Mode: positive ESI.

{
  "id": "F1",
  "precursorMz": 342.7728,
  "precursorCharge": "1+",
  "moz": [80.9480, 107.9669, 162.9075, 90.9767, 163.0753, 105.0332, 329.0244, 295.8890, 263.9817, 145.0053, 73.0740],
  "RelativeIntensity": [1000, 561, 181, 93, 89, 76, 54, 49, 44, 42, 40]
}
Reads as inorganic or metal-containing ion. Confidence 0.80. RT = 9.0 min

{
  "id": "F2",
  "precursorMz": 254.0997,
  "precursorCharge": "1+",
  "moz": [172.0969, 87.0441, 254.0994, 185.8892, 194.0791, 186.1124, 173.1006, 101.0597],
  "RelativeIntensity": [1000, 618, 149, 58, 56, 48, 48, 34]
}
Main product ions: 194.0791 C8H13NNaO3+, 186.1124 C9H16NO3+, 172.0969 C8H14NO3+, 87.0441 C4H7O2+. Tentatively 2-[acetyl(2-acetyloxyethyl)amino]ethyl acetate, CC(=O)OCCN(CCOC(C)=O)C(C)=O (C10H17NO5, [M+Na]+). Confidence 0.65. RT = 9.0 min.
Ranked candidates for C10H17NO5 [M+Na]+: 2-[acetyl(2-acetyloxyethyl)amino]ethyl acetate, CC(=O)OCCN(CCOC(C)=O)C(C)=O 0.65; not listed 0.35

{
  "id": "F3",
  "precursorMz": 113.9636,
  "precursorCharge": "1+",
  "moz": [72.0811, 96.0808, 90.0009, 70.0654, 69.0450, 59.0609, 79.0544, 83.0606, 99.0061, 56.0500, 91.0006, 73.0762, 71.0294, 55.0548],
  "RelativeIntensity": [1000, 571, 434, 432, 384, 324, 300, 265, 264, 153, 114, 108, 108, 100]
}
Probably not a sample metabolite as such: iron adduct ion, FeC2H4NO+. A better scan would help confirm this. Confidence 0.95. RT = 8.9 min

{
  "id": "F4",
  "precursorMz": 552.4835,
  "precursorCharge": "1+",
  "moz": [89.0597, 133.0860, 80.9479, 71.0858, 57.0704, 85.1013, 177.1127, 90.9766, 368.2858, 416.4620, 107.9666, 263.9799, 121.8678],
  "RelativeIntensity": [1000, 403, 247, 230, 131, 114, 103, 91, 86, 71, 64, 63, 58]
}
Fragments: 85.1013 C6H13+, 71.0858 C5H11+, 57.0704 C4H9+. [M+NH4]+ of C30H62O7; a weak lead is CCCCCCCCCCCCCCCCCCOCCOCCOCCOCCOCCOCCO or something close to it. Class: Organooxygen compounds. Confidence 0.62. RT = 9.0 min.
Ranked candidates for C30H62O7 [M+NH4]+: CCCCCCCCCCCCCCCCCCOCCOCCOCCOCCOCCOCCO 0.62; not listed 0.38

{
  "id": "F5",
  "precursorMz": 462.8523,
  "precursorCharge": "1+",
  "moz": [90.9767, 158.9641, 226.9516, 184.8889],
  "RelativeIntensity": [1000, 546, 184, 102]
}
Probably not a sample metabolite as such: salt cluster ion, C4H8O10Cl2Na6K+. Confidence 0.87. RT = 9.1 min

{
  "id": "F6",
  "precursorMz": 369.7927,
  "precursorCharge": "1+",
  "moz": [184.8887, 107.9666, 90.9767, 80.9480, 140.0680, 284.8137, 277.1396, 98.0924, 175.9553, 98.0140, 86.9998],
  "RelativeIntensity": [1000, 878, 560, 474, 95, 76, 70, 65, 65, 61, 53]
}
Reads as inorganic or metal-containing ion. Confidence 0.80. RT = 9.0 min

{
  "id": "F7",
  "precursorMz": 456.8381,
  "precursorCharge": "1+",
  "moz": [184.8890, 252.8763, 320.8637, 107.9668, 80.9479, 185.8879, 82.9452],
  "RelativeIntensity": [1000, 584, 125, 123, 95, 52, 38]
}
Reads as inorganic or metal-containing ion. Confidence 0.80. RT = 9.1 min

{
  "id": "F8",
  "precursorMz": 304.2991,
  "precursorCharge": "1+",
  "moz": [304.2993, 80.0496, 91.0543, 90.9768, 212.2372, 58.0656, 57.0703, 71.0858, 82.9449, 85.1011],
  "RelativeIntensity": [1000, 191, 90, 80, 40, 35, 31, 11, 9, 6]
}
[M]+ of C21H38N; a weak lead is Benzododecinium, CCCCCCCCCCCC[N+](C)(C)Cc1ccccc1 or something close to it. Confidence 0.52. RT = 9.0 min.
Ranked candidates for C21H38N [M]+: Benzododecinium, CCCCCCCCCCCC[N+](C)(C)Cc1ccccc1 0.52; Cetylpyridinium, CCCCCCCCCCCCCCCC[n+]1ccccc1 0.10; not listed 0.38

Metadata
Mass spectrometer: Q Exactive
Run type: blank
Project: SEED - Fpr1
